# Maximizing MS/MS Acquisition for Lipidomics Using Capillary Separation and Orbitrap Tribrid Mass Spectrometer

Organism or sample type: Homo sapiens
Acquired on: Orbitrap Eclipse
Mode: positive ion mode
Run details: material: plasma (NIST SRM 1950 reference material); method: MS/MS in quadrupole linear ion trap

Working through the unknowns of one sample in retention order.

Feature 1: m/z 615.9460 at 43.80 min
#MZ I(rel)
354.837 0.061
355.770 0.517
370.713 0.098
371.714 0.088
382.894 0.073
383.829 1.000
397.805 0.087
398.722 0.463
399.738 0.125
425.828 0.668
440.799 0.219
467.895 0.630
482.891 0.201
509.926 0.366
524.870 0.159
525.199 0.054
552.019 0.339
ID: Reads as inorganic or metal-containing ion. Estimated probability 0.65.

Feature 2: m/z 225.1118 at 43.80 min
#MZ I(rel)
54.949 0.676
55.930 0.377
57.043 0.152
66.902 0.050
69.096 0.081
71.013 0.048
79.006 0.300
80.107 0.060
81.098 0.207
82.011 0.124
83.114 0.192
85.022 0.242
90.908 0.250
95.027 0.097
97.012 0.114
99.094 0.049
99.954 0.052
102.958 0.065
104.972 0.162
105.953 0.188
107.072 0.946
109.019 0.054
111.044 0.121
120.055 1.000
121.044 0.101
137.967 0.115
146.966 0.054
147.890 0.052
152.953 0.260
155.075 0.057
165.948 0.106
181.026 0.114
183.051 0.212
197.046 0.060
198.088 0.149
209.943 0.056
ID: Best ion formula, uncertain: C12H17O4+. A better scan would help confirm this. Much of the strong signal is not assigned to this ion.

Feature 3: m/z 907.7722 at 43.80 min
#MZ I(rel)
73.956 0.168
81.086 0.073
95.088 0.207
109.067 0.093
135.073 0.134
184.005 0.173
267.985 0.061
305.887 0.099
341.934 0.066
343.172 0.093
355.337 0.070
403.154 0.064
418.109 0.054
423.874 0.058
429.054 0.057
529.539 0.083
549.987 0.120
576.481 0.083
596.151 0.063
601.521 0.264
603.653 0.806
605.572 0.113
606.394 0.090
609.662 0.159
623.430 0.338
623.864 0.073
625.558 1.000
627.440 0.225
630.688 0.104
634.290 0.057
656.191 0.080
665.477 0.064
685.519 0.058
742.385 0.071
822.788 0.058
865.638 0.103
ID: Best ion formula, uncertain: C57H104NaO6+. A better scan would help confirm this.

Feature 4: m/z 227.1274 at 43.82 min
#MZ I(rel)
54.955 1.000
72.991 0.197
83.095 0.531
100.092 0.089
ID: Best ion formula, uncertain: C12H19O4+. A better scan would help confirm this. Much of the strong signal is not assigned to this ion.

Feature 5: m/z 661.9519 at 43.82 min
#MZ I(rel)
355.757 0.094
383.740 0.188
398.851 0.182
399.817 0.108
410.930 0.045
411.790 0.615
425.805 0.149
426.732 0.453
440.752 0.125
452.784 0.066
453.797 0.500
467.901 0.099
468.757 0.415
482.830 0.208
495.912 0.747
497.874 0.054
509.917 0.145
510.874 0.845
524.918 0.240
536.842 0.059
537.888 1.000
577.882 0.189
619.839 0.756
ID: Reads as inorganic or metal-containing ion. Estimated probability 0.65.

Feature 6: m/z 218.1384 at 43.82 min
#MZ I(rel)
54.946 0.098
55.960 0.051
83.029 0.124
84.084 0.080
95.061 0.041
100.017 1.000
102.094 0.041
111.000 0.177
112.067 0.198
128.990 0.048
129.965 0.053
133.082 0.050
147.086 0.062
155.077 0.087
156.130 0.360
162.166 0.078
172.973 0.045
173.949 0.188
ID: Best ion formula, uncertain: C10H20NO4+.

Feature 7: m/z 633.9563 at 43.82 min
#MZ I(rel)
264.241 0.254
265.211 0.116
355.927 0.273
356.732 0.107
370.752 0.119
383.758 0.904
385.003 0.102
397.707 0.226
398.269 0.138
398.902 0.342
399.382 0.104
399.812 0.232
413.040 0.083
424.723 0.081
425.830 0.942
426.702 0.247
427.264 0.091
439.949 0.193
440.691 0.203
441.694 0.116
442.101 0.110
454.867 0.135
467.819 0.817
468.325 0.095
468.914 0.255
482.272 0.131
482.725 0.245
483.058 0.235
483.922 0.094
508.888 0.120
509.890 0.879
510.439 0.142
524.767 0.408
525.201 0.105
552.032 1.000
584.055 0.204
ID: Reads as inorganic or metal-containing ion. Estimated probability 0.65.

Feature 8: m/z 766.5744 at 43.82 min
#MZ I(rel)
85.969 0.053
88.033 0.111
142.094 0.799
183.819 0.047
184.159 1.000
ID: Best ion formula, uncertain: C44H81NO7P+. Much of the strong signal is not assigned to this ion.
